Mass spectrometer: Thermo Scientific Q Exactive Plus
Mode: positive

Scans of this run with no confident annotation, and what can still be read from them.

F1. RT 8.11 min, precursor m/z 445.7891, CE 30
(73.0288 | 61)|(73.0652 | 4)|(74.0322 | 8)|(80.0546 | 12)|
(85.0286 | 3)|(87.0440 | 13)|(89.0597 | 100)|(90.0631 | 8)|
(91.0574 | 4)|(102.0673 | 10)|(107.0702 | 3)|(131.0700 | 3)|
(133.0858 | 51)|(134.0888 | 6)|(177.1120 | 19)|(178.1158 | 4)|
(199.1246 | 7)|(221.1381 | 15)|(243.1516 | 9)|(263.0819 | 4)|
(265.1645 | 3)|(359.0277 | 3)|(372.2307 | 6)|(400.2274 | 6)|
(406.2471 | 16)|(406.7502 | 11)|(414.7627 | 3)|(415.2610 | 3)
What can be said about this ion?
By mass alone: 133.0858 C6H13O3+, 89.0597 C4H9O2+, 87.0440 C4H7O2+, 73.0288 C3H5O2+. Often a marker: 133.0858 (polyethylene glycol unit), 89.0597 (polyethylene glycol unit); isomers are possible. No confident formula. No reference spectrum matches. The spectrum may be mixed.

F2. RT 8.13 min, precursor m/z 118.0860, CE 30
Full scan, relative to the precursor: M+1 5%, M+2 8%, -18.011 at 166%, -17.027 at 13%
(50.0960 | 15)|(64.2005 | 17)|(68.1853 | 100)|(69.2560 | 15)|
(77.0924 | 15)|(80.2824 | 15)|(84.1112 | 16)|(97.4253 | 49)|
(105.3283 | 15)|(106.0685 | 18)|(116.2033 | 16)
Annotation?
Composition C5H12NO2+; not identified further. Much of the strong signal is not assigned to this ion.

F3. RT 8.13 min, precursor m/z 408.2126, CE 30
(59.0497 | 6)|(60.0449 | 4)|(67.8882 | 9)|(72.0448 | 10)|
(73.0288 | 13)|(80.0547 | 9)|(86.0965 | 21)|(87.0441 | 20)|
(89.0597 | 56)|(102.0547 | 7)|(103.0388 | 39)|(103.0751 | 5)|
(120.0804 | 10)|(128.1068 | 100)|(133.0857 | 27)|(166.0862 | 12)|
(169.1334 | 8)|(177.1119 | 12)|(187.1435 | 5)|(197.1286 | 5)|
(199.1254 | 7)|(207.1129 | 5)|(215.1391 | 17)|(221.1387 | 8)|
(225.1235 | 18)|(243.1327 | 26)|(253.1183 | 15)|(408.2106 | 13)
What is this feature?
By mass alone: 133.0857 C6H13O3+, 128.1068 C7H14NO+, 103.0388 C4H7O3+, 89.0597 C4H9O2+, 86.0965 C5H12N+. Often a marker: 133.0857 (polyethylene glycol unit), 89.0597 (polyethylene glycol unit), 86.0965 (leucine or isoleucine immonium); isomers are possible. Ranked ion formulas (unconfirmed): C20H30N3O6+ 0.81. If right, neutral C20H29N3O6, [M+H]+. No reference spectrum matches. The spectrum may be mixed.

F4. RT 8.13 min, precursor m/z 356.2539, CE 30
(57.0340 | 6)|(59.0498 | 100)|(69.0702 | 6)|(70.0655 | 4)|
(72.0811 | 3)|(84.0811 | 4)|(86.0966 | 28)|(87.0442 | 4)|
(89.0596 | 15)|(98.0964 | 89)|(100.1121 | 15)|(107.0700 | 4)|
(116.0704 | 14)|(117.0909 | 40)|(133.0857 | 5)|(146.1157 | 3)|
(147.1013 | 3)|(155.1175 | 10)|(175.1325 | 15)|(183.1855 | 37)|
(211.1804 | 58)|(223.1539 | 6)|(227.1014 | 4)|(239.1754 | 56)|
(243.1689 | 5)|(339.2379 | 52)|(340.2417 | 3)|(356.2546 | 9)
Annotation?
Best ion formula, uncertain: C18H34N3O4+. Estimated probability 0.55. The spectrum may be mixed.

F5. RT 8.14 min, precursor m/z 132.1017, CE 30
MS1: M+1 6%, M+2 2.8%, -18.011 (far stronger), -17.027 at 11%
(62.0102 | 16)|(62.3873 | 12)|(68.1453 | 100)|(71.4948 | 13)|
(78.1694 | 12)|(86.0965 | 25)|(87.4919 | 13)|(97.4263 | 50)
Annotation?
Mass differences fit CH2O2 to 86.0965. Composition C6H14NO2+; not identified further. A better scan would help confirm this. Much of the strong signal is not assigned to this ion.

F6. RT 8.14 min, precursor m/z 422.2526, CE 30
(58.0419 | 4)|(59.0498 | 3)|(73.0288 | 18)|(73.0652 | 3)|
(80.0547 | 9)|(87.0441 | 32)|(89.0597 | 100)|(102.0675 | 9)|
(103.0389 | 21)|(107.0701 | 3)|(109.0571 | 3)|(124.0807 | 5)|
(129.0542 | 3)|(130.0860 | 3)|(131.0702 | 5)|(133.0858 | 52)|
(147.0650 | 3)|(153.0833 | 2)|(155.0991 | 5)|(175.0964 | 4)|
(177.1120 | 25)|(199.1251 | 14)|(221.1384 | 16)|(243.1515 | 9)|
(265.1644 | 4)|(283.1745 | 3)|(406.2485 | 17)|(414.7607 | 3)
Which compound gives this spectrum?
By mass alone: 133.0858 C6H13O3+, 103.0389 C4H7O3+, 89.0597 C4H9O2+, 87.0441 C4H7O2+, 73.0288 C3H5O2+. Often a marker: 133.0858 (polyethylene glycol unit), 89.0597 (polyethylene glycol unit); isomers are possible. Ranked ion formulas (unconfirmed): C23H36NO6+ 0.22. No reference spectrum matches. The spectrum may be mixed.

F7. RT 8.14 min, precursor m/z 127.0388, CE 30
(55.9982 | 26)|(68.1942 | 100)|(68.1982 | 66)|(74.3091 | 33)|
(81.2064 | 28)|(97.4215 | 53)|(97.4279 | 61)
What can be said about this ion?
Best ion formula, uncertain: C6H7O3+. Another ion of the same compound would help confirm this. Much of the strong signal is not assigned to this ion. The spectrum may be mixed.

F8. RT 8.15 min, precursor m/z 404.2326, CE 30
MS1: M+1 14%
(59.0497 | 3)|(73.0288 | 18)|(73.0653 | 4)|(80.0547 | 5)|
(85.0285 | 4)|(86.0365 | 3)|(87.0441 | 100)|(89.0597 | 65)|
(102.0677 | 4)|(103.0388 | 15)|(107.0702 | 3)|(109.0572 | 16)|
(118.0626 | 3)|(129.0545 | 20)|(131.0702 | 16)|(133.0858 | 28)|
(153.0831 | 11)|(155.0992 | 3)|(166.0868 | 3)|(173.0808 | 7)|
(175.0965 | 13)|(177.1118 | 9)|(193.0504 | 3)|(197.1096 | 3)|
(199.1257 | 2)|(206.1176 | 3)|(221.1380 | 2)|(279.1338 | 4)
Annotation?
By mass alone: 133.0858 C6H13O3+, 129.0545 C6H9O3+, 89.0597 C4H9O2+, 87.0441 C4H7O2+, 73.0288 C3H5O2+. Often a marker: 133.0858 (polyethylene glycol unit), 89.0597 (polyethylene glycol unit); isomers are possible. Ranked ion formulas (unconfirmed): C16H40NO6P2+ 0.29. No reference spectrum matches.

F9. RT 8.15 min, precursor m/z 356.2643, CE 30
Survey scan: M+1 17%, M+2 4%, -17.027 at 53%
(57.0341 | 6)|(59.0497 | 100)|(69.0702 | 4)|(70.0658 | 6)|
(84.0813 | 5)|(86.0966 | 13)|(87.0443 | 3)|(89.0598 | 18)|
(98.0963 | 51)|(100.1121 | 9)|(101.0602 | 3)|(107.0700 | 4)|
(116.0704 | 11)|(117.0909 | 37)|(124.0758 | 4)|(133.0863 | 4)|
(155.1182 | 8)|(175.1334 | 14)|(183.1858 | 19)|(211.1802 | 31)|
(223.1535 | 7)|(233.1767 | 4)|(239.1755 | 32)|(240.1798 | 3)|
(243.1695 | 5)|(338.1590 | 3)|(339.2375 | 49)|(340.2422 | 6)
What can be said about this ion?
Mass differences fit NH3 to 339.2375. Composition C16H38NO7+; not identified further. Class: Organooxygen compounds. A better scan would help confirm this. Estimated probability 0.98.

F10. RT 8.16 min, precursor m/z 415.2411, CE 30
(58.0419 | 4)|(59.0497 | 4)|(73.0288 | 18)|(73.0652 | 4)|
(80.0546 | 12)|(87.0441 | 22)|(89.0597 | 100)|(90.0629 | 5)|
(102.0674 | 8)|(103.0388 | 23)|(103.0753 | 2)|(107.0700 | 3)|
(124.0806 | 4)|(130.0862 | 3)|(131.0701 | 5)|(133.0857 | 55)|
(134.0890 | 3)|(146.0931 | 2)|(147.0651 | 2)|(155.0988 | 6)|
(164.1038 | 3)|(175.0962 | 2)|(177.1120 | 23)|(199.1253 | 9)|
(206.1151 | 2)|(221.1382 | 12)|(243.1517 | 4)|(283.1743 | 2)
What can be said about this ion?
By mass alone: 133.0857 C6H13O3+, 103.0388 C4H7O3+, 89.0597 C4H9O2+, 87.0441 C4H7O2+, 73.0288 C3H5O2+. Often a marker: 133.0857 (polyethylene glycol unit), 89.0597 (polyethylene glycol unit); isomers are possible. No confident formula. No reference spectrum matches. The spectrum may be mixed.

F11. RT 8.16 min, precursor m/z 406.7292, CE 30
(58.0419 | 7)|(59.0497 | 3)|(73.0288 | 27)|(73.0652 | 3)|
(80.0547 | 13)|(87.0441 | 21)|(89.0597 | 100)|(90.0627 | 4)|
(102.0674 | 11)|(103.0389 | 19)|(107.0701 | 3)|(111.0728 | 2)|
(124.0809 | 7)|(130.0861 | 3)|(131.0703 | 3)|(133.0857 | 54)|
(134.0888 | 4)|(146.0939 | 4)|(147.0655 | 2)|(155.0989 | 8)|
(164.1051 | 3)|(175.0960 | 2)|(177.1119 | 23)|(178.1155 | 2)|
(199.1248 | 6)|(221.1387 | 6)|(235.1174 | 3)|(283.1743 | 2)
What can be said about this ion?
By mass alone: 133.0857 C6H13O3+, 103.0389 C4H7O3+, 89.0597 C4H9O2+, 87.0441 C4H7O2+, 73.0288 C3H5O2+. Often a marker: 133.0857 (polyethylene glycol unit), 89.0597 (polyethylene glycol unit); isomers are possible. No confident formula. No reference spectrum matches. The spectrum may be mixed.

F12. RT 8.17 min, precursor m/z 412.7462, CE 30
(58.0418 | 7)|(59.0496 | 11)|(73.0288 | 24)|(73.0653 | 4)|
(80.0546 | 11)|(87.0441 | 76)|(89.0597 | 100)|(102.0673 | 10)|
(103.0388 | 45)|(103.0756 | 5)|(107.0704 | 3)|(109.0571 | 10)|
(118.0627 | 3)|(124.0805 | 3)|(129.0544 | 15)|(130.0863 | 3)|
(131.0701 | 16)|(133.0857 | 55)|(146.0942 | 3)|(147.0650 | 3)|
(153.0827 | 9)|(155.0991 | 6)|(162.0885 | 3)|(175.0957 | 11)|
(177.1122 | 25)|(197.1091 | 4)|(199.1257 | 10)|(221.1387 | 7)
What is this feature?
By mass alone: 133.0857 C6H13O3+, 103.0388 C4H7O3+, 89.0597 C4H9O2+, 87.0441 C4H7O2+, 73.0288 C3H5O2+. Often a marker: 133.0857 (polyethylene glycol unit), 89.0597 (polyethylene glycol unit); isomers are possible. No confident formula. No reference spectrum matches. The spectrum may be mixed.

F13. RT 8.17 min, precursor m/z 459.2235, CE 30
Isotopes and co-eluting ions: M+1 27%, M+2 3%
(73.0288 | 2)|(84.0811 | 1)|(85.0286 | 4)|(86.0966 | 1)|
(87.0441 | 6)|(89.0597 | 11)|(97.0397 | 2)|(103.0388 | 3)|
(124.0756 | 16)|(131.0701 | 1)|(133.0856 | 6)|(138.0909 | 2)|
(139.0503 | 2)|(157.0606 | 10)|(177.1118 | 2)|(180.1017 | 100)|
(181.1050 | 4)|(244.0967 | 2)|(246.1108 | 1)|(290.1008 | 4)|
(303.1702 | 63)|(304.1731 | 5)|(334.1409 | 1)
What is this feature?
By mass alone: 157.0606 C6H9N2O3+, 124.0756 C7H10NO+, 89.0597 C4H9O2+, 87.0441 C4H7O2+. Ranked ion formulas (unconfirmed): C23H31N4O6+ 0.56. If right, neutral C23H30N4O6, [M+H]+. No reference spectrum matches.

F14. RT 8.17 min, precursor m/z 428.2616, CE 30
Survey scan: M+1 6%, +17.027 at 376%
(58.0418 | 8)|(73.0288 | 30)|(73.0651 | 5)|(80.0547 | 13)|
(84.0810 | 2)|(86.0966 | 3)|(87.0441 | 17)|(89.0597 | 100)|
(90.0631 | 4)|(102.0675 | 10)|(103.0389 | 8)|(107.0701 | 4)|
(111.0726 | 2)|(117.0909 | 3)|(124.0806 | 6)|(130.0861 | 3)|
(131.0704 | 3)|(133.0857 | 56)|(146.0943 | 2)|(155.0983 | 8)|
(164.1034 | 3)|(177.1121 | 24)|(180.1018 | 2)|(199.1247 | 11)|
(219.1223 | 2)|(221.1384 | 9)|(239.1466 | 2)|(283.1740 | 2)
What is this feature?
Likely multiply charged ion. Another ion of the same compound would help confirm this. Estimated probability 0.90.

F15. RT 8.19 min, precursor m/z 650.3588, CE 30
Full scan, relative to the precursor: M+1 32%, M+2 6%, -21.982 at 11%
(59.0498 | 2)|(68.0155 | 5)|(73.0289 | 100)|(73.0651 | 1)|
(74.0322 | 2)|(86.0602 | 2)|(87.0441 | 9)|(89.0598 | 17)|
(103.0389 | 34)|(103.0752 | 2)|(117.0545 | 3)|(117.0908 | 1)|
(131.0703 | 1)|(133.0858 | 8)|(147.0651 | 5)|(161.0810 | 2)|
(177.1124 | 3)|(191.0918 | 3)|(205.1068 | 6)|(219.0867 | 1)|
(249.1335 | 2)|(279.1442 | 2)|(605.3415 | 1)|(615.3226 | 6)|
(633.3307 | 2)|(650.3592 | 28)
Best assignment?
C27H56NO16+; most likely C27H52O16 as [M+NH4]+. No structure assigned. Class: Carboxylic acids and derivatives. Estimated probability 0.89.
Structure candidates for C27H52O16 [M+NH4]+, most likely first: COC(=O)COCCOCCOCCOCCOCCOCCOCCOCCOCCOCCOCCOCC(=O)O 15% | O=COCCOCCOCCOCCOCCOCCOCCOCCOCCOCCOCCOCCOCC(=O)O (in silico) 12% | something else 73%

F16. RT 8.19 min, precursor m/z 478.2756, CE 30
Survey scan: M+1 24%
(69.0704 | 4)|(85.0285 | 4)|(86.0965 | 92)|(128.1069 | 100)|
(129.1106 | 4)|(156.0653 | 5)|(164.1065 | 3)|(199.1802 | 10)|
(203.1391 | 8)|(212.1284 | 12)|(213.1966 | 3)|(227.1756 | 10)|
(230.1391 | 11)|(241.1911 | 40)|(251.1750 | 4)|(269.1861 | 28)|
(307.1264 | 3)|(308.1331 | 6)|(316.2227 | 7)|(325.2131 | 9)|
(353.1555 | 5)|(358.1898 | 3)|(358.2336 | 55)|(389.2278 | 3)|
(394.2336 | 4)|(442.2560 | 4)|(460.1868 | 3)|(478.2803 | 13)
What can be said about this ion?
C21H40N3O9+; most likely C21H39N3O9 as [M+H]+. No structure assigned. Estimated probability 0.89.

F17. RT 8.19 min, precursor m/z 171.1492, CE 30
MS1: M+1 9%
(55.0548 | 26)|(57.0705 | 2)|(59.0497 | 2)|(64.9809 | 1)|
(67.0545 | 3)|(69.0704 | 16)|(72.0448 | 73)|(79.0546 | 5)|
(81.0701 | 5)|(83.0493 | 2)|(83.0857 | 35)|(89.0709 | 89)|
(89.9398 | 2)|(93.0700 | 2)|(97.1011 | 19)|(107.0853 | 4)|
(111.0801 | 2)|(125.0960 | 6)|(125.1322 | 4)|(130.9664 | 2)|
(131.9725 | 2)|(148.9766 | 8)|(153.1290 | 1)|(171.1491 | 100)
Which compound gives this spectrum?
C9H19N2O+; most likely C9H18N2O as [M+H]+. No structure assigned. Estimated probability 0.90.
Structure candidates for C9H18N2O [M+H]+, most likely first: 3-Cyclohexyl-1,1-dimethylurea, CN(C)C(=O)NC1CCCCC1 24% | something else 76%

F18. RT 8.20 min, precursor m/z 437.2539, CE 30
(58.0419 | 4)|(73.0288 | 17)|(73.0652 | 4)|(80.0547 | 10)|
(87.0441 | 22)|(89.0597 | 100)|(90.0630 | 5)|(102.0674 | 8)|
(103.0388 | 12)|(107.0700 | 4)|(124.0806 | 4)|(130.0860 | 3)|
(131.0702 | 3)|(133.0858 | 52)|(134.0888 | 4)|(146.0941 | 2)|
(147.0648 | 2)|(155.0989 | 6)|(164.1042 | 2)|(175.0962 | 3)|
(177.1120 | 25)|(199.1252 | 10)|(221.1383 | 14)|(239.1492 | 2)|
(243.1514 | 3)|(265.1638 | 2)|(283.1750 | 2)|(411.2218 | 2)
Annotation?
By mass alone: 133.0858 C6H13O3+, 103.0388 C4H7O3+, 89.0597 C4H9O2+, 87.0441 C4H7O2+, 73.0288 C3H5O2+. Often a marker: 133.0858 (polyethylene glycol unit), 89.0597 (polyethylene glycol unit); isomers are possible. No confident formula. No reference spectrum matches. The spectrum may be mixed.

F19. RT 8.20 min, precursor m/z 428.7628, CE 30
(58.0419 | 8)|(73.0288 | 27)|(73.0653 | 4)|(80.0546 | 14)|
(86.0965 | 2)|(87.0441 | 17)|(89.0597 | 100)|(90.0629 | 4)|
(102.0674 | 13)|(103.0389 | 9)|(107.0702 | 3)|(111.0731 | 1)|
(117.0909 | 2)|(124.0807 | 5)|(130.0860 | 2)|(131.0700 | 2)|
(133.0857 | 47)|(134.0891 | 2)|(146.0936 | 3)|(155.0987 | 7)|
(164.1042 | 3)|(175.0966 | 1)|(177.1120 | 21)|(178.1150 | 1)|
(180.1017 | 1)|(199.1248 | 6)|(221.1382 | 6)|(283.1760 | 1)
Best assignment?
By mass alone: 133.0857 C6H13O3+, 103.0389 C4H7O3+, 89.0597 C4H9O2+, 87.0441 C4H7O2+, 73.0288 C3H5O2+. Often a marker: 133.0857 (polyethylene glycol unit), 89.0597 (polyethylene glycol unit); isomers are possible. No confident formula. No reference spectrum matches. The spectrum may be mixed.
